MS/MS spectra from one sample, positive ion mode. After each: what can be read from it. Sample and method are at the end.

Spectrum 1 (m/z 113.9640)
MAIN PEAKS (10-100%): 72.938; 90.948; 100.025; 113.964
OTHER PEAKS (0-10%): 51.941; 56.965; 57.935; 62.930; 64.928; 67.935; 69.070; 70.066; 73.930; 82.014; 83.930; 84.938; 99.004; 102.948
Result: Likely inorganic or metal-containing ion. Confidence 0.65. RT = 4.9 min

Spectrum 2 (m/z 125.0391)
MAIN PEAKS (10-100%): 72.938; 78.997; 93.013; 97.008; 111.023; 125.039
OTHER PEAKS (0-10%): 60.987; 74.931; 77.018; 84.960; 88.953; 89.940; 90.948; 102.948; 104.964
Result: Losses from the precursor: C2H4 to 97.008, CH4O to 93.013, C2H6O to 78.997. RT = 4.9 min

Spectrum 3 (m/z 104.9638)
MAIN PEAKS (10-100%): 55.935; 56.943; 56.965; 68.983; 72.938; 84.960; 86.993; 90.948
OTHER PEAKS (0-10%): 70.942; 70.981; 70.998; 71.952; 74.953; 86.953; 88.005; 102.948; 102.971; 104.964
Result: Likely inorganic or metal-containing ion. Confidence 0.80. RT = 4.9 min

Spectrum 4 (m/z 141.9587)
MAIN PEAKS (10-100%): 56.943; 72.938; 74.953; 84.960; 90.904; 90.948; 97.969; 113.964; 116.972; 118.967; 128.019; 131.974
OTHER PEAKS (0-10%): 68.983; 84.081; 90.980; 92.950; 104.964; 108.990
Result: Likely inorganic or metal-containing ion. Confidence 0.80. RT = 4.9 min

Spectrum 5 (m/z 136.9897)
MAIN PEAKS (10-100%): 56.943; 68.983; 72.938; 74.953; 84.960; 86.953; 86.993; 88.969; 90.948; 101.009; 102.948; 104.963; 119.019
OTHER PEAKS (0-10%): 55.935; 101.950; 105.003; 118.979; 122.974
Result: Likely inorganic or metal-containing ion. Confidence 0.80. RT = 4.9 min

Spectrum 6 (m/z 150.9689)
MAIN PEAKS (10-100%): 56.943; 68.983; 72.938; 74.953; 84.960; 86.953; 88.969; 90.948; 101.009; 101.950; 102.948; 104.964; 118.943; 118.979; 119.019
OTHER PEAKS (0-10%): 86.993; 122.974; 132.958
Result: Likely inorganic or metal-containing ion. Confidence 0.80. RT = 4.9 min

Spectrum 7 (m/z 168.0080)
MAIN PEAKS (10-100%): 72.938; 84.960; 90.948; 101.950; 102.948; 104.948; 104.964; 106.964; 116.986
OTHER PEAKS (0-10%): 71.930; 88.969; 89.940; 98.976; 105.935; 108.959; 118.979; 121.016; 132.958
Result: Likely inorganic or metal-containing ion. Confidence 0.80. RT = 4.9 min

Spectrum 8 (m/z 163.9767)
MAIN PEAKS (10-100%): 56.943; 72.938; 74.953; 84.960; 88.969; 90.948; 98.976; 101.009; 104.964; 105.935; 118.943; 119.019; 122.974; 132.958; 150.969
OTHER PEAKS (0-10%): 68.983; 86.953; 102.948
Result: Likely inorganic or metal-containing ion. Confidence 0.80. RT = 4.9 min

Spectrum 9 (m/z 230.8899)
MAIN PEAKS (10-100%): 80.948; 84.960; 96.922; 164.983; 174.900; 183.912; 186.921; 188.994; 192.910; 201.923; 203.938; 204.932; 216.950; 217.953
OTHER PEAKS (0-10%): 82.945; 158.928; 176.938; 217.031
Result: Likely inorganic or metal-containing ion. Confidence 0.80. RT = 5.0 min

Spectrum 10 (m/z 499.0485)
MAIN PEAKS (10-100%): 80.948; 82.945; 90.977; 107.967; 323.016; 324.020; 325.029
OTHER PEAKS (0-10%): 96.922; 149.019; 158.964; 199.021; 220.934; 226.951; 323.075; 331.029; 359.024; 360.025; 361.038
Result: Likely formula C21H16O13 ([M+Na]+, ion C21H16NaO13+). Much of the strong signal is not assigned to this ion. RT = 5.0 min

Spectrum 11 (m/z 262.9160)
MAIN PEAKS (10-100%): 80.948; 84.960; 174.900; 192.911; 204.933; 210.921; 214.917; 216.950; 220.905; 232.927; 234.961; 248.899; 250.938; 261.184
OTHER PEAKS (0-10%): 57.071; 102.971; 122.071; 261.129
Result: Likely inorganic or metal-containing ion. Confidence 0.80. RT = 5.0 min

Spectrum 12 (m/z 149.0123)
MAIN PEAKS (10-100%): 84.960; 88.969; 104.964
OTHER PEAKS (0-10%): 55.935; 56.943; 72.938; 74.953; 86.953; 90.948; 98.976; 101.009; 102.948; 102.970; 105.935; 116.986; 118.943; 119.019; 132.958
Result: Likely inorganic or metal-containing ion. Confidence 0.80. RT = 5.0 min

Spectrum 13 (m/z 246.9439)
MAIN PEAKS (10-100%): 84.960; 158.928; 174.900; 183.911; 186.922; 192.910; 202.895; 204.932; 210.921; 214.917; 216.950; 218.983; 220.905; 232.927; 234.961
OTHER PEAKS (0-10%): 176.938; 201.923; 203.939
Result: Likely inorganic or metal-containing ion. Confidence 0.80. RT = 5.0 min

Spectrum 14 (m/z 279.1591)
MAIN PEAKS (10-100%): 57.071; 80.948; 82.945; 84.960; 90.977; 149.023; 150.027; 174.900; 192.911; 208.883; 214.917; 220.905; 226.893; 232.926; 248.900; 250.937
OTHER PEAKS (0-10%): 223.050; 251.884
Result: Composition C16H23O4+; not identified further. Much of the strong signal is not assigned to this ion. RT = 5.0 min

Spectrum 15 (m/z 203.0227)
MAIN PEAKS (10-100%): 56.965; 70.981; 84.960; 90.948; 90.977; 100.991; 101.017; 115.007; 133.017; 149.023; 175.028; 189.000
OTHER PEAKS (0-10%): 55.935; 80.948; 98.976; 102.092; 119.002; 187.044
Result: Likely calcium adduct ion: CaC7H10NO2Na+. Confidence 0.62. RT = 5.0 min

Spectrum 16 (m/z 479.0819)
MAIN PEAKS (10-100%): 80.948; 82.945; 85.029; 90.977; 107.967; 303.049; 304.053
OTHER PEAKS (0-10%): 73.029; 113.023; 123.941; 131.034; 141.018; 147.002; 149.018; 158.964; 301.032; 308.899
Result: Tentative composition C21H19O13+. This spectrum alone may not be enough to confirm it. Confidence 0.55. RT = 5.0 min.
Chance of each structure for C21H18O13 [M+H]+: Quercetin-3-O-glucuronide, O=C(O)C1OC(Oc2c(-c3ccc(O)c(O)c3)oc3cc(O)cc(O)c3c2=O)C(O)C(O)C1O: 28%; none of these: 72%

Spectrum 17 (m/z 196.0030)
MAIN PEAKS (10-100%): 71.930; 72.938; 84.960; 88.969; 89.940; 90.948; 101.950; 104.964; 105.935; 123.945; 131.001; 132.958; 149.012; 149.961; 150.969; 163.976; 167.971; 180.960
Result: Likely inorganic or metal-containing ion. Confidence 0.80. RT = 5.1 min

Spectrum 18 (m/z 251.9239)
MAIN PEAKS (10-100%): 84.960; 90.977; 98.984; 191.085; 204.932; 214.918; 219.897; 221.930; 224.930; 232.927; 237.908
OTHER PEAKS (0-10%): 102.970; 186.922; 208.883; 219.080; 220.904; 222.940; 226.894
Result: Likely inorganic or metal-containing ion. Confidence 0.80. RT = 5.1 min

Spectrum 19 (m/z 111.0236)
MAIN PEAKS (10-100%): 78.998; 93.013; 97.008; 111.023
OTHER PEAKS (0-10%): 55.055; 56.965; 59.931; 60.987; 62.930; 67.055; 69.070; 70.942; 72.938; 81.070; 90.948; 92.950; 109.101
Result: Losses from the precursor: H2O to 93.013, CH4O to 78.998. RT = 5.1 min

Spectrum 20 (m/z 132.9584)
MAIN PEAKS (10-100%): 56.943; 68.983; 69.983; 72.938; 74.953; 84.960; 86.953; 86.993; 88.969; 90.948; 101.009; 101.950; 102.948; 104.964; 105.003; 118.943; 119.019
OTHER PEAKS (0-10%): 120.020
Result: Likely inorganic or metal-containing ion. A better scan would help confirm this. Confidence 0.78. RT = 5.1 min

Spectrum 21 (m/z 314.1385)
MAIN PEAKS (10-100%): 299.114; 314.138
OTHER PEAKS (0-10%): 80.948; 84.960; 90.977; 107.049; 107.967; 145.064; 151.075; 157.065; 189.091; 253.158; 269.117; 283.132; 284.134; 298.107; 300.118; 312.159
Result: Fragments: 269.117 C17H17O3+, 189.091 C12H13O2+, 157.065 C11H9O+, 151.075 C9H11O2+, 145.064 C10H9O+, 107.049 C7H7O+. Tentative composition C18H20NO4+. RT = 5.1 min

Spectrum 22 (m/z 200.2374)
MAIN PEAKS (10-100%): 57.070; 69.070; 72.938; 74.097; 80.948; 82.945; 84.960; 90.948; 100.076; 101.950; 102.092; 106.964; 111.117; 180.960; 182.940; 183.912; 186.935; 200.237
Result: Tentative composition C13H30N+. RT = 5.1 min

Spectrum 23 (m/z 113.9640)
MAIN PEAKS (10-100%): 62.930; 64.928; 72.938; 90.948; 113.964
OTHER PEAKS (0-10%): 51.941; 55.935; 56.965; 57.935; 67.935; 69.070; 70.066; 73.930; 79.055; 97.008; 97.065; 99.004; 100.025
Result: Likely iron adduct ion: FeC2H4NO+. Confidence 0.95. RT = 5.1 min

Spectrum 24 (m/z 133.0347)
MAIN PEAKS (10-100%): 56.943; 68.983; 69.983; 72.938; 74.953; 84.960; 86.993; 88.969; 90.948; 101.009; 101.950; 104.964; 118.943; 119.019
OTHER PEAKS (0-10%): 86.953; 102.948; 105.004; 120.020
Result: Likely magnesium adduct ion: MgC3H9O4+. Confidence 0.57. RT = 5.1 min

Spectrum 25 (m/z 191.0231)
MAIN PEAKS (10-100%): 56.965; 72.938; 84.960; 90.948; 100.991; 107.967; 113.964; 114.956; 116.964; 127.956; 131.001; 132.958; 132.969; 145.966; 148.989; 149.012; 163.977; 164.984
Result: Likely inorganic or metal-containing ion. Confidence 0.80. RT = 5.1 min

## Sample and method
Species: Nelumbo nucifera
Mass spectrometer: Q Exactive
Study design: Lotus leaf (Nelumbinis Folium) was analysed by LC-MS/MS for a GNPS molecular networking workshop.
Method: Q Exactive
Material: leaf
Study: Workshop molecular network
Accession: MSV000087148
